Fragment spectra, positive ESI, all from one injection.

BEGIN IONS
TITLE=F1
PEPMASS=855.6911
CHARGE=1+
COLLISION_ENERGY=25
86.0969 12 C5H12N+
146.9816 11 C2H5NaO4P+
184.0728 5
672.6259 100 C42H83NNaO3+
796.6183 64 C44H88NNaO7P+ loss of C3H9N
855.6949 48 C47H97N2NaO7P+ precursor
END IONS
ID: Probably SM 42:0;O3, C47H97N2O7P, as [M+Na]+. Another ion of the same compound would help confirm this. Retention time: 751 s.

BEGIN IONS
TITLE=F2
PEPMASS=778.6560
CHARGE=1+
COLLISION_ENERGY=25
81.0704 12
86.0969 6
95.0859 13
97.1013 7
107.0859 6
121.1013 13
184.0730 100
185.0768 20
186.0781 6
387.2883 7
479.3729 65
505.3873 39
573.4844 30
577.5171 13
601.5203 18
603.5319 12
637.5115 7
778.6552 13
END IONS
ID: Probably PC O-36:0, C44H90NO7P, as [M+H]+. The selected precursor is its M+2 isotope peak. Retention time: 751 s.

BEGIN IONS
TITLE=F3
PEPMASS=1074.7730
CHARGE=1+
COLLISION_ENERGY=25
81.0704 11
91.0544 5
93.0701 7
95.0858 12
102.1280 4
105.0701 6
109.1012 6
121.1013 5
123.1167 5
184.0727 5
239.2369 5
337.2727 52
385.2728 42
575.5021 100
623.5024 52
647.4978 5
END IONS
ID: Small ions: 109.1012 C8H13+, 105.0701 C8H9+, 95.0858 C7H11+, 93.0701 C7H9+, 91.0544 C7H7+, 81.0704 C6H9+. No confident formula. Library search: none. Retention time: 750 s.

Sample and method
Mass spectrometer: Thermo Q Exactive Plus Orbitrap
Run details: run type: pooled QC; method: positive mode, reversed phase C18; chromatography: Reversed phase; ACQUITY UPLC CSH C18 (100 x 2.1mm,1.7um); material: Liver
Project: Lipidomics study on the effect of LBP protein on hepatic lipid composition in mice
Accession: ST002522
